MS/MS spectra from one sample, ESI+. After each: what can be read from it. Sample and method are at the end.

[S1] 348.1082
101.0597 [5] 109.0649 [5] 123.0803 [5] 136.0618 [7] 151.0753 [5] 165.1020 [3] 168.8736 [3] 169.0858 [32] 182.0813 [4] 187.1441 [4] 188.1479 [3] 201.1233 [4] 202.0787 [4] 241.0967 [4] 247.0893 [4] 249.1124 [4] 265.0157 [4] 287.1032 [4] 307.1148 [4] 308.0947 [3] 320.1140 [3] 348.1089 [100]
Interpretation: Precursor loses CO to 320.1140. Low-mass fragments fit 109.0649 C7H9O+. Eluted at 152 s.

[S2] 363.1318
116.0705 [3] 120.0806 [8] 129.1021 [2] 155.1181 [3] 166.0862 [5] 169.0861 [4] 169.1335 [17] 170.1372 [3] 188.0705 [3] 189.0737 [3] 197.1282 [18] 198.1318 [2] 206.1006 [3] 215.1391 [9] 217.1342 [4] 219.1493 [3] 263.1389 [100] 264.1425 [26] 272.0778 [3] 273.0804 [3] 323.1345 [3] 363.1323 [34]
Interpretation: Ion formula probably C19H20N2NaO4+. This ion alone may not settle the call. Eluted at 152 s.

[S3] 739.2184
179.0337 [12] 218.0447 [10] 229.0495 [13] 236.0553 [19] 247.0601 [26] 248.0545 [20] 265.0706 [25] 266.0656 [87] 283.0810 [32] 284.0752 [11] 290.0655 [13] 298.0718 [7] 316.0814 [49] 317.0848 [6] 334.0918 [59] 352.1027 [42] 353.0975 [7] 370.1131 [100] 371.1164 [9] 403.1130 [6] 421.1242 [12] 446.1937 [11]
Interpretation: Possibly a dimer of the ion at 370.1131. Tentative formulas, best first: C32H39N2O18+, score 0.12. Eluted at 153 s.

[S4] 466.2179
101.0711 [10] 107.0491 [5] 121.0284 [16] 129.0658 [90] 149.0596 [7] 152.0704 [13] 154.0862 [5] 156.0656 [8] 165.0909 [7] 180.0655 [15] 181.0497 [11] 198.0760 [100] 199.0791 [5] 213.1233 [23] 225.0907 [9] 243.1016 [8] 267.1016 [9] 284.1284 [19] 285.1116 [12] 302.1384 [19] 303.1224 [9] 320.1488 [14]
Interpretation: Likely formula C22H31N3O8 ([M+H]+, ion C22H32N3O8+). Confidence 0.82. Eluted at 157 s.
Assigned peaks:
- 101.0711 C4H9N2O+
- 107.0491 C7H7O+
- 121.0284 C7H5O2+
- 129.0658 C5H9N2O2+
- 149.0596 C9H9O2+
- 152.0704 C8H10NO2+
- 154.0862 C8H12NO2+
- 156.0656 C7H10NO3+
- 165.0909 C10H13O2+
- 180.0655 C9H10NO3+
- 181.0497 C9H9O4+
- 198.0760 C9H12NO4+
- 213.1233 C10H17N2O3+
- 225.0907 C15H13O2+
- 243.1016 C15H15O3+
- 284.1284 C17H18NO3+
- 285.1116 C17H17O4+
- 302.1384 C17H20NO4+
- 303.1224 C17H19O5+
- 320.1488 C17H22NO5+

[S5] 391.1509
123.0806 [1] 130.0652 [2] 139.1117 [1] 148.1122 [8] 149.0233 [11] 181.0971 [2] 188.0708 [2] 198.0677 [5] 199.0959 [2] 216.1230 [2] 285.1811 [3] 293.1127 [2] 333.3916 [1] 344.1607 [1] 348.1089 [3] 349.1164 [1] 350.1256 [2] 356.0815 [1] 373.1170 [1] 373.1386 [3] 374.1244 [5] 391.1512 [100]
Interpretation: Tentative formulas, best first: C19H23N2O7+, score 0.83; C14H28N2NaO7S+, score 0.11. If right, neutral C19H22N2O7, [M+H]+. Under C19H23N2O7+: peaks explained: 374.1244 C19H20NO7+, 373.1386 C19H21N2O6+, 348.1089 C17H18NO7+, 293.1127 C14H17N2O5+, 216.1230 C10H18NO4+, 199.0959 C10H15O4+, 188.0708 C11H10NO2+, 181.0971 C9H13N2O2+, 149.0233 C8H5O3+, 148.1122 C10H14N+, 139.1117 C9H15O+, 130.0652 C9H8N+, 123.0806 C8H11O+. Precursor loses NH3 to 374.1244, C8H13NO5 to 188.0708. Eluted at 159 s.

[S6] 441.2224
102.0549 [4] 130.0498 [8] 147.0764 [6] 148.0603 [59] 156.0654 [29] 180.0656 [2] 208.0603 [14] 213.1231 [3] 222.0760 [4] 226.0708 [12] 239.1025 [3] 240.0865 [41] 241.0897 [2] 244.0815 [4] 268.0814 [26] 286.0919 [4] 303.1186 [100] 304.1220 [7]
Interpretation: Ion formula probably C21H33N2O8+. Confidence 0.64. Eluted at 162 s.
Assigned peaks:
- 130.0498 C5H8NO3+
- 147.0764 C5H11N2O3+
- 148.0603 C5H10NO4+
- 156.0654 C7H10NO3+
- 208.0603 C10H10NO4+
- 226.0708 C10H12NO5+
- 240.0865 C11H14NO5+
- 268.0814 C12H14NO6+
- 286.0919 C12H16NO7+
- 303.1186 C12H19N2O7+

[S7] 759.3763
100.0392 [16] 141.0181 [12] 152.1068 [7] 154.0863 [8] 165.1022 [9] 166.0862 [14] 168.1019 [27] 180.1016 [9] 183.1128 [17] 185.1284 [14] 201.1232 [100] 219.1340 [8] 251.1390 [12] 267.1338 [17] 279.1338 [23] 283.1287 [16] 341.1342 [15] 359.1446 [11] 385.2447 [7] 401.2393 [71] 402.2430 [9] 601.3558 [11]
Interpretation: Likely formula C33H54N6O14 ([M+H]+, ion C33H55N6O14+). Likely class: Macrolactams. Confidence 0.83. Eluted at 162 s.
Assigned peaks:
- 100.0392 C4H6NO2+
- 141.0181 C6H5O4+
- 152.1068 C9H14NO+
- 154.0863 C8H12NO2+
- 165.1022 C9H13N2O+
- 166.0862 C9H12NO2+
- 168.1019 C9H14NO2+
- 180.1016 C10H14NO2+
- 183.1128 C9H15N2O2+
- 185.1284 C9H17N2O2+
- 201.1232 C9H17N2O3+
- 219.1340 C9H19N2O4+
- 251.1390 C13H19N2O3+

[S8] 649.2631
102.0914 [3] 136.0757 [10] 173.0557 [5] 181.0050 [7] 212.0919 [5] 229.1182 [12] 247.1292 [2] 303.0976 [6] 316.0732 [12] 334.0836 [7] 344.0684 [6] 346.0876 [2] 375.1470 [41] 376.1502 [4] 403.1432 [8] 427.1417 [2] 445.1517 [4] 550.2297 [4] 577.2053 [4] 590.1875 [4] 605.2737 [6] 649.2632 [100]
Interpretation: Precursor loses CO2 to 605.2737. Low-mass fragments fit 173.0557 C6H9N2O4+, 136.0757 C8H10NO+, 102.0914 C5H12NO+. Commonly read as 136.0757 (tyrosine immonium), though other structures fit. Eluted at 164 s.

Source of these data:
Sample origin: Streptomyces sp.
Acquired on: Q Exactive
Preparation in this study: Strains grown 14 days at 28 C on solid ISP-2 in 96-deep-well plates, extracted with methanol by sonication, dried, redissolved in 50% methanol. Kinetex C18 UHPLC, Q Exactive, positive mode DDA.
Run details: method: C18 reversed phase, positive mode DDA, Q Exactive; material: culture extract; time: 14 days; medium: ISP-2 agar; extract: methanol
Dataset: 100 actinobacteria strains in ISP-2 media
